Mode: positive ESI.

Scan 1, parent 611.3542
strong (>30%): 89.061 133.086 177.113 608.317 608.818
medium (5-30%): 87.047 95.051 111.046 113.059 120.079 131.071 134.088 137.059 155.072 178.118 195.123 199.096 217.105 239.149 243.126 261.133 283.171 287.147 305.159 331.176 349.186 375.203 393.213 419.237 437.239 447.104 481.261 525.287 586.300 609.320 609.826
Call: Small ions: 131.071 C6H11O3+, 89.061 C4H9O2+. Possible markers: 89.061 (polyethylene glycol unit). It comes off at 259 s.

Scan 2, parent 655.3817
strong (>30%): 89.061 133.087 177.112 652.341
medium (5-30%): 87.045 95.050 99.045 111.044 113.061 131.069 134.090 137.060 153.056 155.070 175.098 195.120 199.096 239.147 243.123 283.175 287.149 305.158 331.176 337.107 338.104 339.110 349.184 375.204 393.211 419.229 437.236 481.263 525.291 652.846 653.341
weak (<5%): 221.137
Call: Small ions: 133.087 C6H13O3+, 113.061 C6H9O2+, 95.050 C6H7O+, 89.061 C4H9O2+. Possible markers: 133.087 (polyethylene glycol unit), 89.061 (polyethylene glycol unit). It comes off at 264 s.

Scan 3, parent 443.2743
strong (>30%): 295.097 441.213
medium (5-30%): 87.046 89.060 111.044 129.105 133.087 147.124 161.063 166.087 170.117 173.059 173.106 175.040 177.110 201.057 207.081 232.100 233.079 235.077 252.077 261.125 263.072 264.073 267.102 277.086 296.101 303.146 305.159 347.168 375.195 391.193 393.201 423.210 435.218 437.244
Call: Small ions: 133.087 C6H13O3+, 89.060 C4H9O2+. It comes off at 252 s.

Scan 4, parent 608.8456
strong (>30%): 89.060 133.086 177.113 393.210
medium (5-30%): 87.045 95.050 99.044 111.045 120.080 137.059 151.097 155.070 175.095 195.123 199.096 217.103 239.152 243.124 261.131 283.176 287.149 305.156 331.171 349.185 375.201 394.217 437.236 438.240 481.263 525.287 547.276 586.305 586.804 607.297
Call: Small ions: 133.086 C6H13O3+, 111.045 C6H7O2+, 99.044 C5H7O2+, 95.050 C6H7O+, 89.060 C4H9O2+. Possible markers: 133.086 (polyethylene glycol unit), 89.060 (polyethylene glycol unit). It comes off at 258 s.

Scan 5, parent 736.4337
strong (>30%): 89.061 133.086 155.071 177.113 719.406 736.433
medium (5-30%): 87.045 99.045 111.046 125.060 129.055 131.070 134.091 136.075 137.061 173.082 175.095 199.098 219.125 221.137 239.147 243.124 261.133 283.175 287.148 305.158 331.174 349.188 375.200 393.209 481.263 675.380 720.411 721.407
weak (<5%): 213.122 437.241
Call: Best ion formula, uncertain: C32H66NO17+. It comes off at 240 s.
Assigned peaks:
- 87.045 = C4H7O2+
- 89.061 = C4H9O2+
- 99.045 = C5H7O2+
- 125.060 = C7H9O2+
- 129.055 = C6H9O3+
- 131.070 = C6H11O3+
- 133.086 = C6H13O3+
- 137.061 = C8H9O2+
- 155.071 = C8H11O3+
- 173.082 = C8H13O4+
- 177.113 = C8H17O4+
- 199.098 = C10H15O4+
- 243.124 = C12H19O5+
- 261.133 = C12H21O6+
- 283.175 = C12H27O7+
- 349.188 = C16H29O8+
- 675.380 = C30H59O16+ (C2H7NO lost)
- 719.406 = C32H63O17+ (NH3 lost)
- 736.433 = precursor

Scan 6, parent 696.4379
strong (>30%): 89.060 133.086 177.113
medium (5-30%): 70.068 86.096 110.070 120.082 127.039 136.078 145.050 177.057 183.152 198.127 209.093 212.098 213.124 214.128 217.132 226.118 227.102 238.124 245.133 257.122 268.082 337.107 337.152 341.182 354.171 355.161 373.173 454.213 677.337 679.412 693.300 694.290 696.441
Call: Best ion formula, uncertain: C30H66NO16+. It comes off at 243 s.
Assigned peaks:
- 89.060 = C4H9O2+
- 127.039 = C6H7O3+
- 133.086 = C6H13O3+
- 145.050 = C6H9O4+
- 177.057 = C13H7N+•
- 177.113 = C8H17O4+
- 238.124 = C16H16NO+
- 245.133 = C19H17+
- 268.082 = C12H14NO6+
- 337.152 = C17H23NO6+•
- 341.182 = C14H29O9+
- 354.171 = C21H24NO4+
- 355.161 = C14H27O10+
- 373.173 = C14H29O11+
- 679.412 = C30H63O16+ (NH3 lost)
- 696.441 = precursor

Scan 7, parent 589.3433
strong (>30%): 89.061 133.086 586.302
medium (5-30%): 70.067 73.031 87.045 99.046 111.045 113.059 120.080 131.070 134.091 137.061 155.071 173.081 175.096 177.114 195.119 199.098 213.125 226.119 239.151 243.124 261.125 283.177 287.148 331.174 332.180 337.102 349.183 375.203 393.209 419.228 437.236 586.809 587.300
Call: Small ions: 155.071 C8H11O3+, 137.061 C8H9O2+, 133.086 C6H13O3+. Possible markers: 133.086 (polyethylene glycol unit). It comes off at 257 s.

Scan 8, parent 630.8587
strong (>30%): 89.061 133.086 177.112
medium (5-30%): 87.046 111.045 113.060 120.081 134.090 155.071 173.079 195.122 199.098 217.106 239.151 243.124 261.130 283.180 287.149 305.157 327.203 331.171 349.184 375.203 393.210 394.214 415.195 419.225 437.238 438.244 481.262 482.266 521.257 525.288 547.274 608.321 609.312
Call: Small ions: 155.071 C8H11O3+, 133.086 C6H13O3+, 120.081 C8H10N+, 111.045 C6H7O2+. Possible markers: 133.086 (polyethylene glycol unit). It comes off at 259 s.

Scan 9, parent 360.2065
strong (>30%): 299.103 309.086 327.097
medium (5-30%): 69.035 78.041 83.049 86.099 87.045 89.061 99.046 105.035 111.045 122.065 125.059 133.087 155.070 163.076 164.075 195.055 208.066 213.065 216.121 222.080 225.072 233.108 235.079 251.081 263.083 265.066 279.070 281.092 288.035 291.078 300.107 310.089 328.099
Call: Small ions: 133.087 C6H13O3+, 111.045 C6H7O2+, 87.045 C4H7O2+. Possible markers: 133.087 (polyethylene glycol unit). It comes off at 240 s.

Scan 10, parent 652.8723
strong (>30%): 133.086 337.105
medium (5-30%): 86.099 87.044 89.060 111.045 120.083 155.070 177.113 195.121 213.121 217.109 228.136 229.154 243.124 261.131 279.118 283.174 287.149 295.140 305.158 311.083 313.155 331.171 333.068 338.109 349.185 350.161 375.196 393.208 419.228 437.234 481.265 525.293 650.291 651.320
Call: Small ions: 133.086 C6H13O3+, 111.045 C6H7O2+, 89.060 C4H9O2+, 87.044 C4H7O2+. Possible markers: 133.086 (polyethylene glycol unit), 89.060 (polyethylene glycol unit). It comes off at 260 s.

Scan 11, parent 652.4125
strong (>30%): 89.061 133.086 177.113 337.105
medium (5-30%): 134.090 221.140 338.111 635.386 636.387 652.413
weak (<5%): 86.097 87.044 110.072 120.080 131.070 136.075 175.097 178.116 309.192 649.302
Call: Likely HO-PEG14-OH, OCCOCCOCCOCCOCCOCCOCCOCCOCCOCCOCCOCCOCCOCCO (C28H58O15, [M+NH4]+). It comes off at 238 s.
Candidates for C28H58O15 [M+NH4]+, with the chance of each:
- HO-PEG14-OH, OCCOCCOCCOCCOCCOCCOCCOCCOCCOCCOCCOCCOCCOCCO (0.83)
- not listed (0.17)
Assigned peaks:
- 89.061 = C4H9O2+ from *CCOCCO
- 131.070 = C6H11O3+
- 133.086 = C6H13O3+ from *CCOCCOCCO
- 177.113 = C8H17O4+ from *CCOCCOCCOCCO
- 221.140 = C10H21O5+ from *CCOCCOCCOCCOCCO
- 309.192 = C14H29O7+ from *CCOCCOCCOCCOCCOCCOCCO
- 635.386 = C28H59O15+ (NH3 lost)
- 652.413 = precursor

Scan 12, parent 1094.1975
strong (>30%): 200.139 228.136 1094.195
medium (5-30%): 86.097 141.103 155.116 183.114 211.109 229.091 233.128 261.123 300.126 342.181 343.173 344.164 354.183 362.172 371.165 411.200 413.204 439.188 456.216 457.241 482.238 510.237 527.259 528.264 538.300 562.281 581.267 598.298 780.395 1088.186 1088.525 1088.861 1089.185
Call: Small ions: 141.103 C7H13N2O+, 86.097 C5H12N+. It comes off at 257 s.

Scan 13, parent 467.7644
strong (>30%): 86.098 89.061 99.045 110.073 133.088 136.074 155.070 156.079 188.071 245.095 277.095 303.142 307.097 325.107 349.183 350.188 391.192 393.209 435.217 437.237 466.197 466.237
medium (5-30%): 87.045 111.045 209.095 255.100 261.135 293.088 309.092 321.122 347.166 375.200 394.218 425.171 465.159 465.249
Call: Small ions: 111.045 C6H7O2+, 99.045 C5H7O2+, 89.061 C4H9O2+. Possible markers: 89.061 (polyethylene glycol unit). It comes off at 255 s.

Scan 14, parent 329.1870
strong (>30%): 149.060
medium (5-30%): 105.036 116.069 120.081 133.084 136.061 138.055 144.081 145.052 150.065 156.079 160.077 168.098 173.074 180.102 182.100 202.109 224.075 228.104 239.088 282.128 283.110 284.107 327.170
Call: Ion C19H25N2O3+, likely [M+H]+ of C19H24N2O3; structure open. It comes off at 239 s.
Assigned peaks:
- 120.081 = C8H10N+
- 138.055 = C7H8NO2+ (C12H17NO lost)
- 144.081 = C10H10N+ (C9H15NO3 lost)
- 149.060 = C9H9O2+ (C10H16N2O lost)
- 160.077 = C10H10NO+ (C9H15NO2 lost)
- 180.102 = C10H14NO2+ (C9H11NO lost)

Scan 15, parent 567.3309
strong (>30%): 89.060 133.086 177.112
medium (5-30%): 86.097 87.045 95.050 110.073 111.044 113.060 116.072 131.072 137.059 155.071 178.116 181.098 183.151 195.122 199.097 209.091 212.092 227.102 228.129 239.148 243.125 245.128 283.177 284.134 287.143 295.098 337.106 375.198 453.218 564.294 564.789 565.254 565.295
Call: Small ions: 155.071 C8H11O3+, 133.086 C6H13O3+, 116.072 C5H10NO2+, 111.044 C6H7O2+, 95.050 C6H7O+, 89.060 C4H9O2+, 87.045 C4H7O2+, 86.097 C5H12N+. Possible markers: 133.086 (polyethylene glycol unit), 89.060 (polyethylene glycol unit). It comes off at 256 s.

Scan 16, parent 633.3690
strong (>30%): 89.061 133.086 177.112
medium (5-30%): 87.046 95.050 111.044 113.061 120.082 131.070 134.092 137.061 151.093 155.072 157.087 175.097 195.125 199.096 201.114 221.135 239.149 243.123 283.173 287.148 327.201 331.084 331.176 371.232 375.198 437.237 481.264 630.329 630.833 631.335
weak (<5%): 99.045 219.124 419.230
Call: Small ions: 157.087 C8H13O3+, 137.061 C8H9O2+, 95.050 C6H7O+. It comes off at 262 s.

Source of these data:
Source given for the study: food metagenome
Mass spectrometer: maXis
Preparation in this study: Standard global foodomics ethanol extraction; C18 reversed-phase UHPLC; Bruker maXis Impact QTOF, positive polarity LC-MS/MS.
Study design: A survey of commercially available and homemade beverages (beer, wine, spirits, coffee, tea, milk, juices, soda, kombucha) profiled by untargeted LC-MS/MS for a global foodomics reference. Samples are different beverage types without designed replicates or interventions.
Extract: ethanol extraction
Beverage category: beer
Method: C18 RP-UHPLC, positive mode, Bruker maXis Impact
Material: Ballast Point Russian Imperial Stout-9.8% ABV
Dataset: GFOP beverage
